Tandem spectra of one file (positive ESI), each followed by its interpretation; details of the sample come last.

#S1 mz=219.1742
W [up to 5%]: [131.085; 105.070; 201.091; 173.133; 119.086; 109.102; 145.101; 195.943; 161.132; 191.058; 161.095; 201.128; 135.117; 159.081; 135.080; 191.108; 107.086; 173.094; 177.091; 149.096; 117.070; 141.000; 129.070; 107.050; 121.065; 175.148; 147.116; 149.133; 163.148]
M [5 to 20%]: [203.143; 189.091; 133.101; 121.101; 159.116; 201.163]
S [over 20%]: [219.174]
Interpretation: Fragments with one fitting formula: 173.133 C13H17+, 163.148 C12H19+, 159.116 C12H15+, 149.133 C11H17+, 149.096 C10H13O+, 145.101 C11H13+, 135.117 C10H15+, 135.080 C9H11O+, 133.101 C10H13+, 131.085 C10H11+, 121.065 C8H9O+, 119.086 C9H11+, 117.070 C9H9+, 109.102 C8H13+, 107.086 C8H11+, 107.050 C7H7O+, 105.070 C8H9+. Eluted at 256 s.

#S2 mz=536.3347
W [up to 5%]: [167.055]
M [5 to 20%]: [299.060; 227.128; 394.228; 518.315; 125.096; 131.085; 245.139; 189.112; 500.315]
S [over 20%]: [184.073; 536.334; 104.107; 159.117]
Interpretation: Fragments with one fitting formula: 159.117 C12H15+, 131.085 C10H11+, 125.096 C8H13O+, 104.107 C5H14NO+. Often a marker: 104.107 (choline); isomers are possible. Eluted at 260 s.

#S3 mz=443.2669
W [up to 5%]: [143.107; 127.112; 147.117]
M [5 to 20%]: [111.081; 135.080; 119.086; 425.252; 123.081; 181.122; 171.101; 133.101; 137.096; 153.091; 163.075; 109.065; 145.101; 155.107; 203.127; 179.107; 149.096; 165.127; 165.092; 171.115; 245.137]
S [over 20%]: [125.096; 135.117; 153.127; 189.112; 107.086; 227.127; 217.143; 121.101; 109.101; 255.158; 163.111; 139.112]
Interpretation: Fragments with one fitting formula: 171.101 C9H15O3+, 163.111 C11H15O+, 155.107 C9H15O2+, 153.127 C10H17O+, 149.096 C10H13O+, 145.101 C11H13+, 139.112 C9H15O+, 137.096 C9H13O+, 135.117 C10H15+, 135.080 C9H11O+, 133.101 C10H13+, 125.096 C8H13O+, 123.081 C8H11O+, 119.086 C9H11+, 111.081 C7H11O+, 109.101 C8H13+, 109.065 C7H9O+, 107.086 C8H11+. Eluted at 264 s.

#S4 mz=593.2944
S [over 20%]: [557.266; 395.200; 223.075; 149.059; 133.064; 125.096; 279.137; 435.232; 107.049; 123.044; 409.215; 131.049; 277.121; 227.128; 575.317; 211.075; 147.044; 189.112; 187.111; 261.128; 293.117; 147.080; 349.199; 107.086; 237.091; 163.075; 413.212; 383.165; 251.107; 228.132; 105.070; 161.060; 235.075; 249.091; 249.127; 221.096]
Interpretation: Fragments with one fitting formula: 125.096 C8H13O+, 123.044 C7H7O2+, 107.086 C8H11+, 107.049 C7H7O+, 105.070 C8H9+. Eluted at 264 s.

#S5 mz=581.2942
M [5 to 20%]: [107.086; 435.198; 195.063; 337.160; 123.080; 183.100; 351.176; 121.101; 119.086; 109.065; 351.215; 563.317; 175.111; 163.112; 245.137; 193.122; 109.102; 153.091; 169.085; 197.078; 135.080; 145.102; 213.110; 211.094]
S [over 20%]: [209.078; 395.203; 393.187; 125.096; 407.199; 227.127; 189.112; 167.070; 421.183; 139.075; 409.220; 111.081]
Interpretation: Fragments with one fitting formula: 167.070 C9H11O3+, 163.112 C11H15O+, 135.080 C9H11O+, 125.096 C8H13O+, 123.080 C8H11O+, 119.086 C9H11+, 111.081 C7H11O+, 109.102 C8H13+, 109.065 C7H9O+, 107.086 C8H11+. Eluted at 265 s.

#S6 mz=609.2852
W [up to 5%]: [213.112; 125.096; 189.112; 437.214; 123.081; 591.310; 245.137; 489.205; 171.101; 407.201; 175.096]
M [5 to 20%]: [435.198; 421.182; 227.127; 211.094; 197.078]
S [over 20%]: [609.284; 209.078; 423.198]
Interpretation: Fragments with one fitting formula: 125.096 C8H13O+, 123.081 C8H11O+. Eluted at 270 s.

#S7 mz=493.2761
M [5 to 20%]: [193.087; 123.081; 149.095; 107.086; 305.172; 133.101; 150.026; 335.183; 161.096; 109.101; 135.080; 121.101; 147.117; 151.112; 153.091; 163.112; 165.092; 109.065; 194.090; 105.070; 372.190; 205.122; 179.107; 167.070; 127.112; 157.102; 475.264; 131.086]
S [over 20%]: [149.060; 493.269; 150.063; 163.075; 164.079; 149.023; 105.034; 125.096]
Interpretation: Fragments with one fitting formula: 163.112 C11H15O+, 157.102 C12H13+, 151.112 C10H15O+, 147.117 C11H15+, 135.080 C9H11O+, 133.101 C10H13+, 131.086 C10H11+, 127.112 C8H15O+, 125.096 C8H13O+, 123.081 C8H11O+, 109.101 C8H13+, 109.065 C7H9O+, 107.086 C8H11+, 105.070 C8H9+. Eluted at 270 s.

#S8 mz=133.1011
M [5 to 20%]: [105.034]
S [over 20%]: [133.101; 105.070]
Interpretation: Fragments with one fitting formula: 105.070 C8H9+. Eluted at 274 s.

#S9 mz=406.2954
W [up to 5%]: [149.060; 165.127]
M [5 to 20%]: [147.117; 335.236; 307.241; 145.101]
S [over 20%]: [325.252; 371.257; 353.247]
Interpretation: Fragments with one fitting formula: 147.117 C11H15+, 145.101 C11H13+. Eluted at 279 s.

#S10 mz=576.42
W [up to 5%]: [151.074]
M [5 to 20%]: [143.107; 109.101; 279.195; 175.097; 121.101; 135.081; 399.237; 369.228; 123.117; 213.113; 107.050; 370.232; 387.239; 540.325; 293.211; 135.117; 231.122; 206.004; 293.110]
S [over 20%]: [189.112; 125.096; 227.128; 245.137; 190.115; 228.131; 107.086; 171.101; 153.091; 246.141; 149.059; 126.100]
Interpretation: Fragments with one fitting formula: 153.091 C9H13O2+, 143.107 C8H15O2+, 135.117 C10H15+, 135.081 C9H11O+, 125.096 C8H13O+, 123.117 C9H15+, 109.101 C8H13+, 107.086 C8H11+. Eluted at 292 s.

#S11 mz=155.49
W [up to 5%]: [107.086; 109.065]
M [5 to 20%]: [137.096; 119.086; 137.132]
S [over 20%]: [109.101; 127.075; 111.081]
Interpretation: Unknown. Eluted at 292 s.

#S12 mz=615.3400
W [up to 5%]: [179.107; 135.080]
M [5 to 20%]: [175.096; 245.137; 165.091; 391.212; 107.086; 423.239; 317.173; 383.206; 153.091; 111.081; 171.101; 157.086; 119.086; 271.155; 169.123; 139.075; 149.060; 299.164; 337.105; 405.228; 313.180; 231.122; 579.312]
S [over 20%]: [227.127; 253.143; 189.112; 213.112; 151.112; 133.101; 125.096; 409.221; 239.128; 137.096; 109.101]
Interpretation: Fragments with one fitting formula: 169.123 C10H17O2+, 157.086 C8H13O3+, 151.112 C10H15O+, 137.096 C9H13O+, 133.101 C10H13+, 125.096 C8H13O+, 119.086 C9H11+, 111.081 C7H11O+, 109.101 C8H13+, 107.086 C8H11+. Eluted at 296 s.

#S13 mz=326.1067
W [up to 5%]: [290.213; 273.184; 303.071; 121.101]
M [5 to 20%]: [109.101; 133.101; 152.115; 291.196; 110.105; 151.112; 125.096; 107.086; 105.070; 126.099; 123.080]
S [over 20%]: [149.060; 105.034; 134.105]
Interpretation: Fragments with one fitting formula: 151.112 C10H15O+, 133.101 C10H13+, 125.096 C8H13O+, 123.080 C8H11O+, 109.101 C8H13+, 107.086 C8H11+. Eluted at 296 s.

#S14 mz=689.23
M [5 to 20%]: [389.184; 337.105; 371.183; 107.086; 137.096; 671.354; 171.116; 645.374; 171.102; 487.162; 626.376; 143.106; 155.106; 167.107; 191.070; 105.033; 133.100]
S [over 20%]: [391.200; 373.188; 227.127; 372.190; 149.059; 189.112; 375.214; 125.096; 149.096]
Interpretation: Fragments with one fitting formula: 171.102 C9H15O3+, 155.106 C9H15O2+, 149.096 C10H13O+, 143.106 C8H15O2+, 137.096 C9H13O+, 125.096 C8H13O+, 107.086 C8H11+. Eluted at 297 s.

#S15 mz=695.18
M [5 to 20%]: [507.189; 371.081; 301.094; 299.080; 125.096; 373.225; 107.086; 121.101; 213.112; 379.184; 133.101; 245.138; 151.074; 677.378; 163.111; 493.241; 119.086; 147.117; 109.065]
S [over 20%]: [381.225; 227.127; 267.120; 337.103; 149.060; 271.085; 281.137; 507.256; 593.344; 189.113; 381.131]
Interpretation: Fragments with one fitting formula: 147.117 C11H15+, 133.101 C10H13+, 125.096 C8H13O+, 119.086 C9H11+, 107.086 C8H11+. Eluted at 297 s.

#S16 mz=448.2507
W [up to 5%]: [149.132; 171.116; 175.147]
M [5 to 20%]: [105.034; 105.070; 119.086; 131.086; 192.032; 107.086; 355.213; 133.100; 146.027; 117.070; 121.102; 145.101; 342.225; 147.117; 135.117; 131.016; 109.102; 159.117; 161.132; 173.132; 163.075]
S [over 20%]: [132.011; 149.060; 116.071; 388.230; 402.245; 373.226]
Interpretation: Fragments with one fitting formula: 173.132 C13H17+, 161.132 C12H17+, 159.117 C12H15+, 147.117 C11H15+, 145.101 C11H13+, 135.117 C10H15+, 131.086 C10H11+, 119.086 C9H11+, 117.070 C9H9+, 116.071 C5H10NO2+, 109.102 C8H13+, 107.086 C8H11+, 105.070 C8H9+. Eluted at 297 s.

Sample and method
Listed for the study as a whole: Homo sapiens, Felis catus
Instrument: qExactive
Extract: 70% methanol swab extract
Method: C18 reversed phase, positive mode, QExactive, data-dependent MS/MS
Title: Fermentation Festival Samples GNPS
Tags: Fermentation
